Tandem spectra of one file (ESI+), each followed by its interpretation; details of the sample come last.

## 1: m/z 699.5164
[119.0865:2]  [125.0210:3] [C4H6NaO3+]  [206.2445:2]  [315.2294:12] [C19H32NaO2+]  [357.2384:2]  [417.2606:57] [C23H38NaO5+]  [521.3962:2]  [699.5169:100] [C41H72NaO7+ (precursor)]
Call: Likely formula C41H72O7 ([M+Na]+, ion C41H72NaO7+). tR 795 s.

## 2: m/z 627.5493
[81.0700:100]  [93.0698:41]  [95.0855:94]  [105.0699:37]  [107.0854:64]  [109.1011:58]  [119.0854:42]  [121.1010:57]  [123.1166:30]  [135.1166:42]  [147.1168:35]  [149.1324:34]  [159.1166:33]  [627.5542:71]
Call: Formula candidates: C45H71O+ 0.84. If C45H71O+: assigned ions: 159.1166 C12H15+, 149.1324 C11H17+, 119.0854 C9H11+, 109.1011 C8H13+, 107.0854 C8H11+, 105.0699 C8H9+, 95.0855 C7H11+, 93.0698 C7H9+, 81.0700 C6H9+. tR 797 s.

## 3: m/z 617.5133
[79.0545:31] [C6H7+]  [81.0701:91] [C6H9+]  [83.0855:36] [C6H11+]  [93.0699:37] [C7H9+]  [95.0855:100] [C7H11+]  [107.0855:54] [C8H11+]  [109.1013:57] [C8H13+]  [121.1013:48]  [135.1169:32]  [195.0994:62]  [261.2215:32] [C18H29O+]  [335.2192:68]  [339.2883:47] [C21H39O3+]  [599.5009:29] [C39H67O4+ loss of H2O]
Call: Ion formula probably C39H69O5+. tR 764 s.

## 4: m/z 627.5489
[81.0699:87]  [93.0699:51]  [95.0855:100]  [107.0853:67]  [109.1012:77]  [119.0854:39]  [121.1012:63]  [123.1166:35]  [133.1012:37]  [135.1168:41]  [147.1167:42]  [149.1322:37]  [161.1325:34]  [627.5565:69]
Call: Formula candidates: C45H71O+ 0.66. If C45H71O+: peaks explained: 161.1325 C12H17+, 149.1322 C11H17+, 119.0854 C9H11+, 109.1012 C8H13+, 107.0853 C8H11+, 95.0855 C7H11+, 93.0699 C7H9+, 81.0699 C6H9+. tR 782 s.

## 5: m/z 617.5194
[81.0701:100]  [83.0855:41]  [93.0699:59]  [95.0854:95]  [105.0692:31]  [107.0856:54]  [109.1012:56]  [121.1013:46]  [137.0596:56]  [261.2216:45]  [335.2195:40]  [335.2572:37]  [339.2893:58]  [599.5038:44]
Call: Fragments with one fitting formula: 137.0596 C8H9O2+, 109.1012 C8H13+, 107.0856 C8H11+, 105.0692 C8H9+, 95.0854 C7H11+, 93.0699 C7H9+, 83.0855 C6H11+, 81.0701 C6H9+. tR 766 s.

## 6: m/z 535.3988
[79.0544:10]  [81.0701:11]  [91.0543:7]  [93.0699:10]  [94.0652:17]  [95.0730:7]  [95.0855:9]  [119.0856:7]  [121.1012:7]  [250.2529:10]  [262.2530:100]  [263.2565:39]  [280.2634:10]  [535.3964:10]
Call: Fragments with one fitting formula: 119.0856 C9H11+, 95.0855 C7H11+, 94.0652 C6H8N+, 93.0699 C7H9+, 91.0543 C7H7+, 81.0701 C6H9+, 79.0544 C6H7+. tR 728 s.

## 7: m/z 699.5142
[105.0008:4]  [119.0855:58] [C9H11+]  [120.0888:11]  [271.7350:4]  [401.2662:32] [C23H38NaO4+]  [403.2739:5]  [417.2618:5]  [699.5180:100] [C41H72NaO7+ (precursor)]
Call: Ion formula probably C41H72NaO7+. This scan alone may not settle the call. tR 783 s.

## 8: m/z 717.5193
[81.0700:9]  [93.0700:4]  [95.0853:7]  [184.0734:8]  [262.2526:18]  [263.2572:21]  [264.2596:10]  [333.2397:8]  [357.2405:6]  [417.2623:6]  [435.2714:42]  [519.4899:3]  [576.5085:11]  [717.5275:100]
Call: Fragments with one fitting formula: 95.0853 C7H11+, 93.0700 C7H9+, 81.0700 C6H9+. tR 725 s.

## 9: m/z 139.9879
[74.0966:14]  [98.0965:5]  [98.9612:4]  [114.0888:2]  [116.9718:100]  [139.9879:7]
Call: Reads as inorganic or metal-containing ion. tR 770 s.

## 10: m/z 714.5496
[79.0544:8] [C6H7+]  [93.0700:7] [C7H9+]  [94.0649:16] [C6H8N+]  [95.0727:7]  [95.0853:7] [C7H11+]  [121.1007:6]  [250.2532:6] [C17H32N+]  [262.2528:100] [C18H32N+]  [272.2568:6]  [299.0613:6]  [516.4758:19] [C34H62NO2+]  [534.4855:12]  [588.4751:7]  [708.8827:6]
Call: Likely formula C40H75NO9 ([M+H]+, ion C40H76NO9+). tR 737 s.

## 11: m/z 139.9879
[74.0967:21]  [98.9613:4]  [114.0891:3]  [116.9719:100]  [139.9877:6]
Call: Reads as inorganic or metal-containing ion. This scan alone may not settle the call. tR 726 s.

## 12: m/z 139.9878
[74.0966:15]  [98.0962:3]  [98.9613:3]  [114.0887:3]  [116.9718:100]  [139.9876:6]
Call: Reads as inorganic or metal-containing ion. This scan alone may not settle the call. tR 755 s.

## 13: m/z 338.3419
[71.0858:36] [C5H11+]  [81.0700:40] [C6H9+]  [83.0855:62] [C6H11+]  [93.0699:20] [C7H9+]  [95.0854:35] [C7H11+]  [97.1011:58] [C7H13+]  [100.0758:21] [C5H10NO+]  [107.0857:21] [C8H11+]  [109.1013:26] [C8H13+]  [114.0914:20] [C6H12NO+]  [121.1013:22]  [303.3049:28] [C22H39+ loss of H2O + NH3]  [321.3154:38] [C22H41O+ loss of NH3]  [338.3413:100] [C22H44NO+ (precursor)]
Call: Likely formula C22H43NO ([M+H]+, ion C22H44NO+). Class: Fatty Acyls. tR 776 s.

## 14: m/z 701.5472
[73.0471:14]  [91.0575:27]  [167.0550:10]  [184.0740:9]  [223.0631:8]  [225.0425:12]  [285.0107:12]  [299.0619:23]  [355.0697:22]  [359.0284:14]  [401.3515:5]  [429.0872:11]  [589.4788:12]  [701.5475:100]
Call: Reads as siloxane background ion. tR 745 s.

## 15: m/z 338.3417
[71.0858:17] [C5H11+]  [81.0701:22] [C6H9+]  [83.0856:46] [C6H11+]  [85.1012:13] [C6H13+]  [93.0699:13] [C7H9+]  [95.0855:25] [C7H11+]  [97.1012:34] [C7H13+]  [109.1010:16] [C8H13+]  [111.1168:16] [C8H15+]  [121.1011:19]  [135.1167:17]  [303.3044:17] [C22H39+ loss of H2O + NH3]  [321.3149:23] [C22H41O+ loss of NH3]  [338.3412:100] [C22H44NO+ (precursor)]
Call: Likely formula C22H43NO ([M+H]+, ion C22H44NO+). tR 746 s.

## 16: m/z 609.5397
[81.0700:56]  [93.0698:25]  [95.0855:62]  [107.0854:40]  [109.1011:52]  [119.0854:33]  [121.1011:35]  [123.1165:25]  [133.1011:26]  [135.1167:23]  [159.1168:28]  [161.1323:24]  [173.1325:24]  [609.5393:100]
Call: Formula candidates: C45H69+ 0.68. If C45H69+: main product ions: 173.1325 C13H17+, 161.1323 C12H17+, 159.1168 C12H15+, 119.0854 C9H11+, 109.1011 C8H13+, 107.0854 C8H11+, 95.0855 C7H11+, 93.0698 C7H9+, 81.0700 C6H9+. tR 784 s.

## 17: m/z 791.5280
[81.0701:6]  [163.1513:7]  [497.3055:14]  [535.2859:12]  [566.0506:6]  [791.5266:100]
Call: Ion formula probably C43H76NaO11+. tR 746 s.

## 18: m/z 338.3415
[71.0858:24] [C5H11+]  [81.0699:40] [C6H9+]  [83.0856:67] [C6H11+]  [95.0855:38] [C7H11+]  [97.1012:52] [C7H13+]  [109.1012:21] [C8H13+]  [111.1166:22] [C8H15+]  [121.1011:20]  [123.1168:18]  [135.1168:20]  [149.1325:19] [C11H17+]  [303.3050:26] [C22H39+ loss of H2O + NH3]  [321.3146:37] [C22H41O+ loss of NH3]  [338.3415:100] [C22H44NO+ (precursor)]
Call: Likely formula C22H43NO ([M+H]+, ion C22H44NO+). tR 761 s.

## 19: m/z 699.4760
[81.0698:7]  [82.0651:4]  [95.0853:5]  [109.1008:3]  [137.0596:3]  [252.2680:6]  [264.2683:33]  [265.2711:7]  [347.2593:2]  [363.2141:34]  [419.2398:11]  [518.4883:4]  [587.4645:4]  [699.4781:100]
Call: Fragments with one fitting formula: 137.0596 C8H9O2+, 109.1008 C8H13+, 95.0853 C7H11+, 82.0651 C5H8N+, 81.0698 C6H9+. tR 762 s.

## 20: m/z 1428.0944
[81.0701:5] [C6H9+]  [94.0650:7] [C6H8N+]  [95.0856:6] [C7H11+]  [121.1013:7]  [135.1165:7]  [262.2528:100] [C18H32N+]  [263.2558:21]  [280.2616:6]  [516.4784:27] [C34H62NO2+]  [517.4820:9]  [534.4854:20]  [535.4869:10]  [696.5412:24]  [697.5341:7]
Call: Tentatively the lipid HexCer 34:2;O3 (C40H75NO9, [2M+H]+). Another ion of the same compound would help confirm this. tR 731 s.

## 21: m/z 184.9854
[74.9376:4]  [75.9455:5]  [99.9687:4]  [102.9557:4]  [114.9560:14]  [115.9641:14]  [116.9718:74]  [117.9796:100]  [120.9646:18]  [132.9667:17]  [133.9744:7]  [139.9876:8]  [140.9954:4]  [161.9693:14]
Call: Reads as inorganic or metal-containing ion. tR 787 s.

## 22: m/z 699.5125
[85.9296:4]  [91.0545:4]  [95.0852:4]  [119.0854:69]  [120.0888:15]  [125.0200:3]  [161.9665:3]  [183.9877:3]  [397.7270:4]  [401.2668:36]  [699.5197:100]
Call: Fragments with one fitting formula: 119.0854 C9H11+, 95.0852 C7H11+, 91.0545 C7H7+. tR 783 s.

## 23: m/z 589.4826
[79.0544:39] [C6H7+]  [81.0699:85] [C6H9+]  [83.0856:41] [C6H11+]  [93.0698:51] [C7H9+]  [95.0855:64] [C7H11+]  [105.0700:45] [C8H9+]  [119.0853:61] [C9H11+]  [133.1010:58]  [147.1165:57]  [161.1322:42] [C12H17+]  [259.2056:93] [C18H27O+]  [311.2580:44] [C19H35O3+]  [313.2733:100] [C19H37O3+]  [333.2419:49] [C21H33O3+]
Call: Likely formula C37H64O5 ([M+H]+, ion C37H65O5+). tR 792 s.

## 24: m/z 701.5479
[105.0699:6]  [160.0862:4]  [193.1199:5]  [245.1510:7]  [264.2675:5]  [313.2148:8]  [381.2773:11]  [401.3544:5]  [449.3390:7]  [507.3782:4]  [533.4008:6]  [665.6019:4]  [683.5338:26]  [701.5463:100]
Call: Fragments with one fitting formula: 105.0699 C8H9+. tR 781 s.

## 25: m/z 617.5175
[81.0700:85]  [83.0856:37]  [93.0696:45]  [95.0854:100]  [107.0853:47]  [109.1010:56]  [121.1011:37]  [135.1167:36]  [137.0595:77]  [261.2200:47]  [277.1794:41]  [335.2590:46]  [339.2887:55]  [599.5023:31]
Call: Fragments with one fitting formula: 109.1010 C8H13+, 107.0853 C8H11+, 95.0854 C7H11+, 93.0696 C7H9+, 83.0856 C6H11+, 81.0700 C6H9+. tR 766 s.

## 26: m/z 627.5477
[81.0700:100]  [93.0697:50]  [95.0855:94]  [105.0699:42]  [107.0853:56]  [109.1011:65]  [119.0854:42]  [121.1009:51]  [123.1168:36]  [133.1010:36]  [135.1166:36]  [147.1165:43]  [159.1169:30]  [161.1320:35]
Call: Formula candidates: C45H71O+ 0.38; C38H76O4P+ 0.35; C40H71N2O3+ 0.23. Fragments with one fitting formula: 161.1320 C12H17+, 159.1169 C12H15+, 119.0854 C9H11+, 109.1011 C8H13+, 107.0853 C8H11+, 105.0699 C8H9+, 95.0855 C7H11+, 93.0697 C7H9+, 81.0700 C6H9+. tR 788 s.

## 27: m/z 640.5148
[71.0858:29] [C5H11+]  [79.0544:35] [C6H7+]  [81.0699:48] [C6H9+]  [91.0542:27] [C7H7+]  [93.0697:31] [C7H9+]  [95.0854:52] [C7H11+]  [105.0698:35] [C8H9+]  [107.0854:33] [C8H11+]  [133.1009:27]  [227.1274:47] [C12H19O4+]  [275.2006:42] [C18H27O2+]  [313.2735:100] [C19H37O3+]  [349.2375:51] [C21H33O4+]  [587.4633:34]
Call: Ion formula probably C37H70NO7+. tR 741 s.

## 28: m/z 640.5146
[79.0544:11] [C6H7+]  [81.0701:16] [C6H9+]  [83.0857:11] [C6H11+]  [93.0698:11] [C7H9+]  [95.0854:11] [C7H11+]  [97.1011:19] [C7H13+]  [107.0855:21] [C8H11+]  [125.0961:24] [C8H13O+]  [189.1122:16] [C9H17O4+]  [227.1278:100] [C12H19O4+]  [275.2006:31] [C18H27O2+]  [313.2740:38] [C19H37O3+]  [349.2371:18] [C21H33O4+]  [587.4686:27]
Call: Ion formula probably C37H70NO7+. tR 724 s.

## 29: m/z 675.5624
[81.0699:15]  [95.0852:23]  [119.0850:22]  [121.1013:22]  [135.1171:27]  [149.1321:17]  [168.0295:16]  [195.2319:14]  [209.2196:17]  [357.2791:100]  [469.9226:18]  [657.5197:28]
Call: Fragments with one fitting formula: 149.1321 C11H17+, 119.0850 C9H11+, 95.0852 C7H11+, 81.0699 C6H9+. tR 782 s.

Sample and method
Listed for the study as a whole: Homo sapiens, Solanum lycopersicum
Mass spectrometer: Q Exactive
Preparation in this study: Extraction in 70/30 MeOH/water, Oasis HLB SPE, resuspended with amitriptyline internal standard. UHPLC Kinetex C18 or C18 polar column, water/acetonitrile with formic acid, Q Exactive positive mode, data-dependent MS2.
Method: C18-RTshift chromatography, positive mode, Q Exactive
Group: mixture percent fecal 1_fecal 2_tomato_serum: 25_0_75_0
Material: mixture of extracts
Extract: 70/30 methanol/water, SPE
Project: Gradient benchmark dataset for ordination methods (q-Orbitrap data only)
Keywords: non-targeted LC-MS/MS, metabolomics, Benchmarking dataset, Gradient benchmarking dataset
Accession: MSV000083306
